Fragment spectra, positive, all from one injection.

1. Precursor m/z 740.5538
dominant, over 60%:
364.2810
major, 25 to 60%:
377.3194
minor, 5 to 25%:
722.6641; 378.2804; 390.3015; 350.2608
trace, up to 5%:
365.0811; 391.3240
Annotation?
Composition C42H79NO7P+; not identified further. A better scan would help confirm this. tR 59.5 min.
Annotated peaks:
364.2810: C22H38NO3+
377.3194: C28H41+

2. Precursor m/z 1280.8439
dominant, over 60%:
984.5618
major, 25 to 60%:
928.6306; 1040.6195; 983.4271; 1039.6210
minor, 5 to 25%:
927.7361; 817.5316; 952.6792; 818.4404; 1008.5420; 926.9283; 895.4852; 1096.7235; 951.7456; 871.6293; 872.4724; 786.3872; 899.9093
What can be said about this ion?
Best ion formula, uncertain: C65H122N3O21+. Another ion of the same compound would help confirm this. tR 56.0 min.
Annotated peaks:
786.3872: C35H62O19+•
818.4404: C35H68N3O18+
871.6293: C45H91O15+
872.4724: C35H74N3O21+
927.7361: C49H103N2O13+
951.7456: C56H103O11+
952.6792: C52H94N3O12+
1008.5420: C49H84O21+•
1039.6210: C51H93NO20+•
1040.6195: C50H92N2O20+•

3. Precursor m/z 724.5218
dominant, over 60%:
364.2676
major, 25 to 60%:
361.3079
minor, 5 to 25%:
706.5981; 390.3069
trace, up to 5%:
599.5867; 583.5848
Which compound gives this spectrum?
Composition C41H75NO7P+; not identified further. A better scan would help confirm this. tR 57.3 min.

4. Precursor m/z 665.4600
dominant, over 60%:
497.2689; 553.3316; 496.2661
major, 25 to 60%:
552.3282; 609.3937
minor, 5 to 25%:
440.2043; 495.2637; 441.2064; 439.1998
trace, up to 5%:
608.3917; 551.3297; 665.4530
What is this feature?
Candidate ion formulas, none certain: C38H65O9+ 0.37. tR 59.8 min.

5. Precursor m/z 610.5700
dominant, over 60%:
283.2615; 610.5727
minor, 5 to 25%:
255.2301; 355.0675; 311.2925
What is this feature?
Best ion formula, uncertain: C38H76NO4+. tR 59.2 min.
Possible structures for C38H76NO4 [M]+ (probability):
bis(2-hexadecanoyloxyethyl)-dimethylazanium, CCCCCCCCCCCCCCCC(=O)OCC[N+](C)(C)CCOC(=O)CCCCCCCCCCCCCCC, p=36%
something else, p=64%
Annotated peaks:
255.2301: C16H31O2+
283.2615: C18H35O2+
311.2925: C20H39O2+
610.5727: C38H76NO4+ precursor

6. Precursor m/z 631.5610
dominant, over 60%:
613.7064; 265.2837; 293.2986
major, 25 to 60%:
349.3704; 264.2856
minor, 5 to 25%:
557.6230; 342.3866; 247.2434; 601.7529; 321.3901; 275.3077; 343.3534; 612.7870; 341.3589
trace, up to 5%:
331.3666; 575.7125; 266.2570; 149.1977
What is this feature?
Best ion formula, uncertain: C41H75O4+. Much of the strong signal is not assigned to this ion. tR 60.3 min.

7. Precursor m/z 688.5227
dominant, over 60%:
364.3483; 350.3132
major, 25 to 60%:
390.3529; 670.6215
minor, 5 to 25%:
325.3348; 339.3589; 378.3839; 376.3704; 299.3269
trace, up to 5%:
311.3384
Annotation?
Composition C38H75NO7P+; not identified further. A better scan would help confirm this. tR 57.8 min.

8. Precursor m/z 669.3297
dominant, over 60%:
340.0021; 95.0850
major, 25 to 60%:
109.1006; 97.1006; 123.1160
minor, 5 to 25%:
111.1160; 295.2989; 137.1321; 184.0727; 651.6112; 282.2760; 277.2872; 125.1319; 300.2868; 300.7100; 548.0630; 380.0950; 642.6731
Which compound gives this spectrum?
By mass alone: 137.1321 C10H17+, 125.1319 C9H17+, 123.1160 C9H15+, 111.1160 C8H15+, 109.1006 C8H13+, 97.1006 C7H13+, 95.0850 C7H11+. tR 57.6 min.

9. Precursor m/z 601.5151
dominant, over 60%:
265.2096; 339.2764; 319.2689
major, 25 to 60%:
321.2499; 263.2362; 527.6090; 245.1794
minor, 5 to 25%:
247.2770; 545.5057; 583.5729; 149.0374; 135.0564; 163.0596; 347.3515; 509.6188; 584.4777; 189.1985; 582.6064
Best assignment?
Best ion formula, uncertain: C39H69O4+. tR 55.9 min.

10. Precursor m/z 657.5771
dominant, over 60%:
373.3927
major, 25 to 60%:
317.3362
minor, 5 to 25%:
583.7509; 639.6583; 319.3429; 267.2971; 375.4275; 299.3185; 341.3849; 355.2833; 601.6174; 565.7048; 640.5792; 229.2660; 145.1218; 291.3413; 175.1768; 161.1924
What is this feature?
Composition C43H77O4+; not identified further. A better scan would help confirm this. Much of the strong signal is not assigned to this ion. tR 55.7 min.

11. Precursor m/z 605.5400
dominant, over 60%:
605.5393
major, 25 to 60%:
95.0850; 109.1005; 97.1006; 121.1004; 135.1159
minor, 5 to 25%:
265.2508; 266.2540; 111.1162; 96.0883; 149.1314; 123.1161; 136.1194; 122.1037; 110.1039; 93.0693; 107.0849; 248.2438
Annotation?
By mass alone: 149.1314 C11H17+, 135.1159 C10H15+, 123.1161 C9H15+, 121.1004 C9H13+, 111.1162 C8H15+, 109.1005 C8H13+, 107.0849 C8H11+, 97.1006 C7H13+, 95.0850 C7H11+, 93.0693 C7H9+. tR 58.0 min.

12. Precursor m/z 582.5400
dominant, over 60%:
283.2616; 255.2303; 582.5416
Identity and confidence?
Best ion formula, uncertain: C36H72NO4+. tR 55.8 min.
Annotated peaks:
255.2303: C16H31O2+
283.2616: C18H35O2+
582.5416: C36H72NO4+ precursor

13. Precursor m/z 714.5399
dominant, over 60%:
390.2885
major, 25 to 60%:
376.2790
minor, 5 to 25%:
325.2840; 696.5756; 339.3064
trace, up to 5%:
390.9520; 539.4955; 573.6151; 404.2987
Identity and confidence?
C40H77NO7P+; most likely C40H76NO7P as [M+H]+. No structure assigned. A better scan would help confirm this. tR 58.0 min.

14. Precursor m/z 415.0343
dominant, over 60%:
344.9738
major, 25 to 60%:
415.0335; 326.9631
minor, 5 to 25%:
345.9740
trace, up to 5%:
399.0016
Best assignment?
Likely inorganic or metal-containing ion. tR 56.4 min.

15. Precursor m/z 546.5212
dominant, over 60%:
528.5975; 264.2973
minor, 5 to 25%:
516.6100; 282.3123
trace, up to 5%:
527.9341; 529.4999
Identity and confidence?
Composition C36H68NO2+; not identified further. A better scan would help confirm this. Much of the strong signal is not assigned to this ion. tR 57.6 min.

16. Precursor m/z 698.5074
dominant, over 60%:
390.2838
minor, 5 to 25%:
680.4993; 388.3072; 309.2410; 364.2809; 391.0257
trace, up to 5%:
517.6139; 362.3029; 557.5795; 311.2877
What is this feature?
Composition C39H73NO7P+; not identified further. A better scan would help confirm this. tR 55.8 min.

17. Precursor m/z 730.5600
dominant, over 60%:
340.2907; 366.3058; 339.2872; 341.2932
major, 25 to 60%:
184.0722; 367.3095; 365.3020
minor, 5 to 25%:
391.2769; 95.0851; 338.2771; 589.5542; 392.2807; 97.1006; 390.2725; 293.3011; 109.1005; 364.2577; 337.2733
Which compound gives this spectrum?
By mass alone: 109.1005 C8H13+, 97.1006 C7H13+, 95.0851 C7H11+. tR 60.1 min.

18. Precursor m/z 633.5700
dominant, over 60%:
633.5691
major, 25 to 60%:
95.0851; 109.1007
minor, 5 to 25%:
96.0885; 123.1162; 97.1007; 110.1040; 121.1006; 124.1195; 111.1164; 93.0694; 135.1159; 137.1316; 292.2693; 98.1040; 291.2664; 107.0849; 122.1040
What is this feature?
By mass alone: 137.1316 C10H17+, 135.1159 C10H15+, 123.1162 C9H15+, 121.1006 C9H13+, 111.1164 C8H15+, 109.1007 C8H13+, 107.0849 C8H11+, 97.1007 C7H13+, 95.0851 C7H11+, 93.0694 C7H9+. tR 54.8 min.

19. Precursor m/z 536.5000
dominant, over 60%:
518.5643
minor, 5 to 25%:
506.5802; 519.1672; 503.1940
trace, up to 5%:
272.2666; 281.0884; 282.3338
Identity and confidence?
Composition C34H66NO3+; not identified further. A better scan would help confirm this. Much of the strong signal is not assigned to this ion. tR 55.7 min.

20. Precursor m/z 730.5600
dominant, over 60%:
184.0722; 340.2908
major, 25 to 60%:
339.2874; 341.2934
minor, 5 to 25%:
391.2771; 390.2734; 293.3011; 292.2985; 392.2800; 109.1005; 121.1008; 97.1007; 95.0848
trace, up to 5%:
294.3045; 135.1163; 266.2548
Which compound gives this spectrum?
By mass alone: 121.1008 C9H13+, 109.1005 C8H13+, 97.1007 C7H13+, 95.0848 C7H11+. tR 59.1 min.

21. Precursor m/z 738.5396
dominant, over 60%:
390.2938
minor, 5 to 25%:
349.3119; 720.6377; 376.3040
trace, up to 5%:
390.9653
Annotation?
Composition C42H77NO7P+; not identified further. A better scan would help confirm this. tR 57.9 min.

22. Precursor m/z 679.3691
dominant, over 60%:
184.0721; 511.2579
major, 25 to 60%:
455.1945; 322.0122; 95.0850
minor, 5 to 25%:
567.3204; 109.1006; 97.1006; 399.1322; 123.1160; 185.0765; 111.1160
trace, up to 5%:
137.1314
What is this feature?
By mass alone: 123.1160 C9H15+, 111.1160 C8H15+, 109.1006 C8H13+, 97.1006 C7H13+, 95.0850 C7H11+. tR 56.9 min.

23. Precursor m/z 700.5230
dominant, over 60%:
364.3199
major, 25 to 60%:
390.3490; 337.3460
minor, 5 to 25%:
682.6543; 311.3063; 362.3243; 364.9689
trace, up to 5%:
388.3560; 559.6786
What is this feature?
A weak lead: PE 34:1, C39H76NO8P, [M+H-H2O]+. tR 57.6 min.
Annotated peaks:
337.3460: C23H45O+
362.3243: C20H44NO4+
364.3199: C23H42NO2+

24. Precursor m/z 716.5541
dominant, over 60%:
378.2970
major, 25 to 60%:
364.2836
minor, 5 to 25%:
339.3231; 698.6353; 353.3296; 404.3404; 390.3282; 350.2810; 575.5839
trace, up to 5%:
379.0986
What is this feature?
C40H79NO7P+; most likely C40H78NO7P as [M+H]+. No structure assigned. A better scan would help confirm this. tR 60.3 min.
Annotated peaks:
339.3231: C22H43O2+
364.2836: C22H38NO3+
378.2970: C23H40NO3+

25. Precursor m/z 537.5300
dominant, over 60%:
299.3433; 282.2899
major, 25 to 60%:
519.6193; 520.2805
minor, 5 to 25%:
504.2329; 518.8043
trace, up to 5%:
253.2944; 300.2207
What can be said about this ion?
Composition C34H69N2O2+; not identified further. A better scan would help confirm this. tR 58.5 min.

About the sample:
Organism or sample type: Homo sapiens
Acquired on: LTQ Orbitrap Velos
Preparation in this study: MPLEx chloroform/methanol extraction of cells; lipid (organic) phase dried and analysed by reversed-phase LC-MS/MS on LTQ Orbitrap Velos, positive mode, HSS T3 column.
Run details: material: primary human airway epithelial cells; method: lipidomics, positive mode, LC-MS/MS, LTQ Orbitrap Velos; extract: MPLEx chloroform/methanol, lipid phase; treatment: icMERS-CoV infection; time: 48 h
Title: Primary human airway epithelial cells lipidome response to an icMERS coronavirus
Keywords: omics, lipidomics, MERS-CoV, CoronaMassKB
